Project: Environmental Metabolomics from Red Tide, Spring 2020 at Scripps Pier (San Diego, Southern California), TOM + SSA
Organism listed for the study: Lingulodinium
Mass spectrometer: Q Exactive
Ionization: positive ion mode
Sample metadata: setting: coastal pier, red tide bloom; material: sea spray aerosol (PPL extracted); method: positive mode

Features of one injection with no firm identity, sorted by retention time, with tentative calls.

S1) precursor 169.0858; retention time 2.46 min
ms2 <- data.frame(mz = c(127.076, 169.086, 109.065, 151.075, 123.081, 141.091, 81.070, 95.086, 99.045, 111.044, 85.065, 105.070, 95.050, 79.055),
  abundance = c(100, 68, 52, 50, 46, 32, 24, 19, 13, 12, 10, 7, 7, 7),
  ion = c("C7H11O2+ loss of C2H2O", "C9H13O3+ (precursor)", "C7H9O+ loss of C2H4O2", "C9H11O2+ loss of H2O", "C8H11O+ loss of CH2O2", "C8H13O2+ loss of CO", "C6H9+ loss of C3H4O3", "C7H11+ loss of C2H2O3", "C5H7O2+ loss of C4H6O", "C6H7O2+ loss of C3H6O", "C5H9O+ loss of C4H4O2", "C8H9+ loss of CH2O2 + H2O", "C6H7O+ loss of C3H6O2", "C6H7+ loss of C3H6O3"))
What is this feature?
The ion is C9H13O3+. A better scan would help confirm this.
Chance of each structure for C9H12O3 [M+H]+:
  3-methyl-2-(3-oxobutyl)-2H-furan-5-one, CC(=O)CCC1OC(=O)C=C1C: 17%
  Epoxyoxophorone, CC1(C)CC(=O)C2OC2(C)C1=O: 4%
  2-(3-oxobutyl)cyclopentane-1,3-dione, CC(=O)CCC1C(=O)CCC1=O: 3%
  not listed: 76%

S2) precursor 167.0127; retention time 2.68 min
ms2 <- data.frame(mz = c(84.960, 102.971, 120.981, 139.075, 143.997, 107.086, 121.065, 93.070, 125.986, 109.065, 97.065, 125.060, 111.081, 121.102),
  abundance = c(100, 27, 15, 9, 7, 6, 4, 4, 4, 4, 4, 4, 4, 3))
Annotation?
Reads as inorganic or metal-containing ion.

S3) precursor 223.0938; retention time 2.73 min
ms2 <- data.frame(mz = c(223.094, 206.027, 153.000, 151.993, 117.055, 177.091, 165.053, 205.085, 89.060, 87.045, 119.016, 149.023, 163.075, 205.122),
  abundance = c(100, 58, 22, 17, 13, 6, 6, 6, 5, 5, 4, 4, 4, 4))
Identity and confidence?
The ion is C10H16NaO4+. A better scan would help confirm this.

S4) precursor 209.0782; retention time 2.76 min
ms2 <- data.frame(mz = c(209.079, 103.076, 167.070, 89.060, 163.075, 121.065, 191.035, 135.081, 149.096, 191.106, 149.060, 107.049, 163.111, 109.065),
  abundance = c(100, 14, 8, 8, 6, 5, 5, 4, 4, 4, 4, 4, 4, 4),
  ion = c("C9H14NaO4+ (precursor)", "C5H11O2+", "C9H11O3+ loss of H3NaO", "C4H9O2+", NA, "C8H9O+ loss of CH5NaO3", NA, "C9H11O+ loss of H3NaO3", NA, NA, "C9H9O2+ loss of H5NaO2", "C7H7O+", NA, "C7H9O+"))
Identity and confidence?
Likely formula C9H14O4 ([M+Na]+, ion C9H14NaO4+). A better scan would help confirm this.

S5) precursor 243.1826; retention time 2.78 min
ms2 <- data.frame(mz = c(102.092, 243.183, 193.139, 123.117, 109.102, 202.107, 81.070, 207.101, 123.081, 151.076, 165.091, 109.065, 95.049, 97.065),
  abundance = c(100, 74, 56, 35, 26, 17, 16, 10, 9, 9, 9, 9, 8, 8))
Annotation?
By mass alone: 123.117 C9H15+, 109.102 C8H13+, 102.092 C5H12NO+, 81.070 C6H9+.

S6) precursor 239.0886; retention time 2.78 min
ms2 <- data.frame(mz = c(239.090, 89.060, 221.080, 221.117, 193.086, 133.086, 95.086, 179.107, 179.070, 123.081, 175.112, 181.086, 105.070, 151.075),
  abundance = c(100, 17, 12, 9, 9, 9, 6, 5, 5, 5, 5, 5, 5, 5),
  ion = c("C10H16NaO5+ (precursor)", "C4H9O2+", "C10H14NaO4+ loss of H2O", NA, NA, "C6H13O3+", "C7H11+", NA, "C10H11O3+ loss of H5NaO2", "C8H11O+", NA, "C10H13O3+ loss of H3NaO2", "C8H9+", "C9H11O2+ loss of CH5NaO3"))
Annotation?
Likely formula C10H16O5 ([M+Na]+, ion C10H16NaO5+).

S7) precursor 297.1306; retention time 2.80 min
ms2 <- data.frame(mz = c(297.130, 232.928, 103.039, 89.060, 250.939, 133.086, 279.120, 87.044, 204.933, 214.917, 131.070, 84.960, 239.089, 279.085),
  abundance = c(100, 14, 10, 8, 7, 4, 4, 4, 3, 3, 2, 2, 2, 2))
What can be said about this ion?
By mass alone: 133.086 C6H13O3+, 103.039 C4H7O3+, 89.060 C4H9O2+, 87.044 C4H7O2+.

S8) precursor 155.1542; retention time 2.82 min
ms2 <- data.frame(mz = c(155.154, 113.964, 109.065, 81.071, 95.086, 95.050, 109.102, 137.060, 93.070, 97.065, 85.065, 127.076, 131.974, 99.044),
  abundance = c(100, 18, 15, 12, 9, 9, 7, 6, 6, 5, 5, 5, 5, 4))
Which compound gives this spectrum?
By mass alone: 109.102 C8H13+, 95.086 C7H11+, 81.071 C6H9+.

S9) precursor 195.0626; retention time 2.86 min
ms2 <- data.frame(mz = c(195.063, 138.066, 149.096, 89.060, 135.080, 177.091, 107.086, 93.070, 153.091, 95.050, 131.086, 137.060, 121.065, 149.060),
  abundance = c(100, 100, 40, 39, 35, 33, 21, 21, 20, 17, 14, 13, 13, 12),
  ion = c("C8H12NaO4+ (precursor)", NA, NA, "C4H9O2+", NA, NA, NA, "C7H9+", NA, "C6H7O+", NA, "C8H9O2+ loss of H3NaO2", "C8H9O+ loss of H3NaO3", NA))
Which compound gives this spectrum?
Ion formula probably C8H12NaO4+.
Chance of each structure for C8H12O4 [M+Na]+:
  1,4-Cyclohexanedicarboxylic acid, O=C(O)C1CCC(C(=O)O)CC1: 8%
  not listed: 92%

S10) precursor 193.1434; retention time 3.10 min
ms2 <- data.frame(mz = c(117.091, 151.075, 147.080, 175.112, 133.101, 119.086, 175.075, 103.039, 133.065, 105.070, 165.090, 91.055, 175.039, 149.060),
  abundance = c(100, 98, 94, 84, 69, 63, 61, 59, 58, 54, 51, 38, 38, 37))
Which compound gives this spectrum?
Likely formula C9H20O4 ([M+H]+, ion C9H21O4+).

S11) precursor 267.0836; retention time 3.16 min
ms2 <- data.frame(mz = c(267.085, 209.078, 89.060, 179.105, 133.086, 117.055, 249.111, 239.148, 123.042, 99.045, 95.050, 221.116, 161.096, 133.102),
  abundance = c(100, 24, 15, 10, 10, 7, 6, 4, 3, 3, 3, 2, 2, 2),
  ion = c("C11H16NaO6+ (precursor)", "C9H14NaO4+ loss of C2H2O2", "C4H9O2+", "C9H16NaO2+ loss of C2O4", "C6H13O3+", "C5H9O3+", NA, NA, "C5H8NaO2+", "C5H7O2+", "C6H7O+", NA, NA, NA))
Which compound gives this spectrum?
Likely formula C11H16O6 ([M+Na]+, ion C11H16NaO6+).

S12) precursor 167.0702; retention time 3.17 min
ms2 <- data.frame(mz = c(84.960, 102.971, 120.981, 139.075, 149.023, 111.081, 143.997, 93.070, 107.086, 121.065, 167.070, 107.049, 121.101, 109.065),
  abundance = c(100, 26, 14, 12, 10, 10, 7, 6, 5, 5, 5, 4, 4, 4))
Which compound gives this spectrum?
The ion is C9H11O3+. Some main peaks are unassigned, so the spectrum may be mixed.

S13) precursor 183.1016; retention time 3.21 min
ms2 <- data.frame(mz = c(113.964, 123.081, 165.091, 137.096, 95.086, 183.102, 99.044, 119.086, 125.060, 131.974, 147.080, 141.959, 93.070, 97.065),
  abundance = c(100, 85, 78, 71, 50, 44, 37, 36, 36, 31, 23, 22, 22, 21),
  ion = c(NA, "C8H11O+ loss of C2H4O2", "C10H13O2+ loss of H2O", "C9H13O+ loss of CH2O2", "C7H11+ loss of C3H4O3", "C10H15O3+ (precursor)", "C5H7O2+ loss of C5H8O", "C9H11+ loss of CH2O2 + H2O", "C7H9O2+ loss of C3H6O", NA, "C10H11O+ loss of 2 H2O", NA, "C7H9+ loss of C3H6O3", "C6H9O+ loss of C4H6O2"))
Annotation?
Likely formula C10H14O3 ([M+H]+, ion C10H15O3+).

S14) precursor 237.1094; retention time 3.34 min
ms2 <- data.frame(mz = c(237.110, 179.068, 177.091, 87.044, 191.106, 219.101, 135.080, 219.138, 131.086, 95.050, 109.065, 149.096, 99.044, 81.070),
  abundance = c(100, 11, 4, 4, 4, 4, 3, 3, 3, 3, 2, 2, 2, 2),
  ion = c("C11H18NaO4+ (precursor)", "C8H12NaO3+ loss of C3H6O", "C11H13O2+ loss of H5NaO2", "C4H7O2+", NA, "C11H16NaO3+ loss of H2O", "C9H11O+", NA, "C10H11+", "C6H7O+", "C7H9O+", "C10H13O+ loss of CH5NaO3", "C5H7O2+", "C6H9+"))
Which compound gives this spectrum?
Ion formula probably C11H18NaO4+.

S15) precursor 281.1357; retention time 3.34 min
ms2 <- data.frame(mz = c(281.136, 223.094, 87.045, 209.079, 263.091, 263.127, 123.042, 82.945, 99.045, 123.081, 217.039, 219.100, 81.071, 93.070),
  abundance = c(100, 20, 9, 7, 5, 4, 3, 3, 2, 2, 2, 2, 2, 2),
  ion = c("C13H22NaO5+ (precursor)", "C10H16NaO4+ loss of C3H6O", "C4H7O2+", "C9H14NaO4+ loss of C4H8O", NA, "C13H20NaO4+ loss of H2O", "C5H8NaO2+", NA, "C5H7O2+", "C8H11O+", NA, "C11H16NaO3+ loss of C2H6O2", "C6H9+", "C7H9+"))
Best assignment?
Likely formula C13H22O5 ([M+Na]+, ion C13H22NaO5+). A better scan would help confirm this.

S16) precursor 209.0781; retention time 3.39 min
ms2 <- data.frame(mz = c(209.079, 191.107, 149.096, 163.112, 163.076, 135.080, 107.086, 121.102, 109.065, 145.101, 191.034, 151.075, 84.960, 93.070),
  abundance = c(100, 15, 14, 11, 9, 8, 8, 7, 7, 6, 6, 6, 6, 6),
  ion = c("C9H14NaO4+ (precursor)", NA, NA, NA, NA, "C9H11O+ loss of H3NaO3", "C8H11+", NA, "C7H9O+", NA, NA, "C9H11O2+ loss of H3NaO2", NA, "C7H9+"))
Identity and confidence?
Ion formula probably C9H14NaO4+.

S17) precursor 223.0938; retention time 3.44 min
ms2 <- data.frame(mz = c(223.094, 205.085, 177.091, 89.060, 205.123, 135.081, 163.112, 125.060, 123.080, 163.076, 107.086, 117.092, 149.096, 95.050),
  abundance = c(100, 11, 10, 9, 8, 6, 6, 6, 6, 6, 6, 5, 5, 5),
  ion = c("C10H16NaO4+ (precursor)", "C10H14NaO3+ loss of H2O", NA, "C4H9O2+", NA, "C9H11O+ loss of CH5NaO3", NA, "C7H9O2+ loss of C3H7NaO2", "C8H11O+", "C10H11O2+ loss of H5NaO2", "C8H11+", "C6H13O2+", "C10H13O+ loss of H3NaO3", "C6H7O+"))
Which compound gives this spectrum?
Ion formula probably C10H16NaO4+.
Chance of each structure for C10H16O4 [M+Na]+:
  dipiodialide D, CC1CCCC(=O)CC(O)CC(=O)O1: 7%
  Camphoric acid, CC1(C(=O)O)CCC(C(=O)O)C1(C)C: 3%
  not listed: 90%

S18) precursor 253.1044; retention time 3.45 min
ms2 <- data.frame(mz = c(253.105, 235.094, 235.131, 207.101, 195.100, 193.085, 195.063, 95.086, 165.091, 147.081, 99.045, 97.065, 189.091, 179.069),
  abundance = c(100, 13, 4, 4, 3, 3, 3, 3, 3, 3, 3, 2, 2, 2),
  ion = c("C11H18NaO5+ (precursor)", "C11H16NaO4+ loss of H2O", NA, "C10H16NaO3+ loss of CH2O2", "C9H16NaO3+ loss of C2H2O2", NA, "C8H12NaO4+ loss of C3H6O", "C7H11+", "C10H13O2+ loss of CH5NaO3", "C10H11O+", "C5H7O2+", "C6H9O+", NA, "C8H12NaO3+ loss of C3H6O2"))
Identity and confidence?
Ion formula probably C11H18NaO5+.

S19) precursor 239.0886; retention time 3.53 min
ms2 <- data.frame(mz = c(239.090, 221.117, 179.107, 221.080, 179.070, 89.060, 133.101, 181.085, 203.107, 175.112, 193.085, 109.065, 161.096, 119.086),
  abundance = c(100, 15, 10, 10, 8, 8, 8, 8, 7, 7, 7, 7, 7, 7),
  ion = c("C10H16NaO5+ (precursor)", NA, NA, "C10H14NaO4+ loss of H2O", NA, "C4H9O2+", NA, NA, NA, NA, NA, "C7H9O+", NA, "C9H11+"))
Identity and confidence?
Likely formula C10H16O5 ([M+Na]+, ion C10H16NaO5+). A better scan would help confirm this.

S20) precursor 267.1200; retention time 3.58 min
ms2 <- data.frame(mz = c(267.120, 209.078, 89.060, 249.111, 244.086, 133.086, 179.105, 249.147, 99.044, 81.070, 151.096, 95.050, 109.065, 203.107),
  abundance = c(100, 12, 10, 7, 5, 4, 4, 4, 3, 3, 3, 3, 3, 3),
  ion = c("C12H20NaO5+ (precursor)", "C9H14NaO4+ loss of C3H6O", "C4H9O2+", "C12H18NaO4+ loss of H2O", NA, "C6H13O3+", "C9H16NaO2+ loss of C3H4O3", NA, "C5H7O2+", "C6H9+", "C6H15O4+", "C6H7O+", "C7H9O+", NA))
What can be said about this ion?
Ion formula probably C12H20NaO5+.
Chance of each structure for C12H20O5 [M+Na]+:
  CC1OC2OC(C)(C)OC2C2OC(C)(C)OC12: 31%
  not listed: 69%

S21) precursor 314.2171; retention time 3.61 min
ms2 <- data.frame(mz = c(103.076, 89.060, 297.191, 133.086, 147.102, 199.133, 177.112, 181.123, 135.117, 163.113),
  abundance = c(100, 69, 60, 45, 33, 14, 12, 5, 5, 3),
  ion = c("C5H11O2+ from *CCOCCOC", "C4H9O2+", NA, "C6H13O3+", "C7H15O3+ from *CCOCCOCCOC", "C11H19O3+", NA, "C11H17O2+", "C10H15+", NA))
Identity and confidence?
[M+NH4]+ of C13H28O7, probably hexaethylene glycol monomethyl ether, COCCOCCOCCOCCOCCOCCO.
Chance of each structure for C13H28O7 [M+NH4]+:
  hexaethylene glycol monomethyl ether, COCCOCCOCCOCCOCCOCCO: 80%
  not listed: 20%

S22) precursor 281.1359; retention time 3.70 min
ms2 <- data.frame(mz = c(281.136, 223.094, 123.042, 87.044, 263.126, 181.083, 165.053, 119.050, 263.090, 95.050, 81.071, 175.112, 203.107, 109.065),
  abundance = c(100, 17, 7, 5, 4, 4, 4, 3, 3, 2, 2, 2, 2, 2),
  ion = c("C13H22NaO5+ (precursor)", "C10H16NaO4+ loss of C3H6O", "C5H8NaO2+", "C4H7O2+", "C13H20NaO4+ loss of H2O", "C8H14NaO3+", "C7H10NaO3+", "C8H7O+", NA, "C6H7O+", "C6H9+", "C12H15O+", "C13H15O2+ loss of H7NaO3", "C7H9O+"))
What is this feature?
Ion formula probably C13H22NaO5+.

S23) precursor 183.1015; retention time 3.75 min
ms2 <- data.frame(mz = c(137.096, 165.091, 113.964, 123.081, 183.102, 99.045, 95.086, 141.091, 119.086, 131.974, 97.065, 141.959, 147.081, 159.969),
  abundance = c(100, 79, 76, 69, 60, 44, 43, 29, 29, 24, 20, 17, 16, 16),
  ion = c("C9H13O+ loss of CH2O2", "C10H13O2+ loss of H2O", NA, "C8H11O+ loss of C2H4O2", "C10H15O3+ (precursor)", "C5H7O2+ loss of C5H8O", "C7H11+ loss of C3H4O3", "C8H13O2+ loss of C2H2O", "C9H11+ loss of CH2O2 + H2O", NA, "C6H9O+ loss of C4H6O2", NA, "C10H11O+ loss of 2 H2O", NA))
Identity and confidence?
Likely formula C10H14O3 ([M+H]+, ion C10H15O3+).

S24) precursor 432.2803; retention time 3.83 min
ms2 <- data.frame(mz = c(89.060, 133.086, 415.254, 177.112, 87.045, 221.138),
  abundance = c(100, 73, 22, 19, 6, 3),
  ion = c("C4H9O2+ from *CCOCCO", "C6H13O3+ from *CCOCCOCCO", NA, "C8H17O4+ from *CCOCCOCCOCCO", "C4H7O2+", NA))
What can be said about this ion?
[M+NH4]+ of C18H38O10, probably Nonaethylene glycol, OCCOCCOCCOCCOCCOCCOCCOCCOCCO. Likely class: Organooxygen compounds.
Chance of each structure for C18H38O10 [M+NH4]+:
  Nonaethylene glycol, OCCOCCOCCOCCOCCOCCOCCOCCOCCO: 88%
  not listed: 12%

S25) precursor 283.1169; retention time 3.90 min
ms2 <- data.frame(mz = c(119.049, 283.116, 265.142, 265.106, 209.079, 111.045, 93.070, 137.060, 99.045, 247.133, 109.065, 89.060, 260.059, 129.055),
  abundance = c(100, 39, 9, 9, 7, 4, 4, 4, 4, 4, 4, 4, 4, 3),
  ion = c("C8H7O+", "C14H19O6+ (precursor)", NA, NA, NA, "C6H7O2+", "C7H9+", "C8H9O2+", "C5H7O2+", NA, NA, NA, NA, NA))
Which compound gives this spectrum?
Likely formula C14H18O6 ([M+H]+, ion C14H19O6+). A better scan would help confirm this.

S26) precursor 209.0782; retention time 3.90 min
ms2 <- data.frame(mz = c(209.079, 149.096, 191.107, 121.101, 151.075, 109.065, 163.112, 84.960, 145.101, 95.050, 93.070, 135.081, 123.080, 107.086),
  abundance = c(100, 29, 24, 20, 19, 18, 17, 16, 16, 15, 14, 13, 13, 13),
  ion = c("C9H14NaO4+ (precursor)", NA, NA, NA, "C9H11O2+ loss of H3NaO2", "C7H9O+", NA, NA, NA, "C6H7O+", "C7H9+", "C9H11O+ loss of H3NaO3", "C8H11O+ loss of CH3NaO3", "C8H11+"))
Which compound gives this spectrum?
Ion formula probably C9H14NaO4+.

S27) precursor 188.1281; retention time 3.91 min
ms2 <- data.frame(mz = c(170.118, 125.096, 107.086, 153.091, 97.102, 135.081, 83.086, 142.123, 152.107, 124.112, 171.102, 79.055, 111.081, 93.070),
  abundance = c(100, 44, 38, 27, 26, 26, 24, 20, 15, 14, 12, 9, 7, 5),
  ion = c("C9H16NO2+ loss of H2O", "C8H13O+ loss of CH5NO2", "C8H11+ loss of CH7NO3", "C9H13O2+ loss of H2O + NH3", "C7H13+ loss of C2H5NO3", "C9H11O+ loss of 2 H2O + NH3", "C6H11+", "C8H16NO+ loss of CH2O2", "C9H14NO+ loss of 2 H2O", "C8H14N+ loss of CH2O2 + H2O", "C9H15O3+ loss of NH3", "C6H7+", "C7H11O+ loss of C2H7NO2", "C7H9+ loss of C2H9NO3"))
What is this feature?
Tentatively 9-amino-9-oxononanoic acid, NC(=O)CCCCCCCC(=O)O (C9H17NO3, [M+H]+). Likely class: Fatty Acyls.
Chance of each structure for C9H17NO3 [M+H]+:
  9-amino-9-oxononanoic acid, NC(=O)CCCCCCCC(=O)O: 53%
  8-amino-7-oxononanoic acid, CC(N)C(=O)CCCCCC(=O)O: 7%
  8-amino-2-methyl-8-oxooctanoic acid, CC(CCCCCC(N)=O)C(=O)O: 5%
  not listed: 35%

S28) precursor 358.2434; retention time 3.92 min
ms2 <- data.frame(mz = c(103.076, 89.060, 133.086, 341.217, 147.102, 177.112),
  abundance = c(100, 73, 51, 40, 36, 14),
  ion = c("C5H11O2+ from *CCOCCOC", "C4H9O2+", "C6H13O3+", NA, "C7H15O3+ from *CCOCCOCCOC", "C8H17O4+"))
Annotation?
[M+NH4]+ of C15H32O8, probably COCCOCCOCCOCCOCCOCCOCCO. Likely class: Organooxygen compounds.
Chance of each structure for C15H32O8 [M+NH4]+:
  COCCOCCOCCOCCOCCOCCOCCO: 76%
  not listed: 24%

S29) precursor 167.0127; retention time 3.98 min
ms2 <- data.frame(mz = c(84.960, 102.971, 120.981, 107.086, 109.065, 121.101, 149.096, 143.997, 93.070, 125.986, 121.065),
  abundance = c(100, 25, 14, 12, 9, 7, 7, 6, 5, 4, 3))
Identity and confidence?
Reads as inorganic or metal-containing ion.
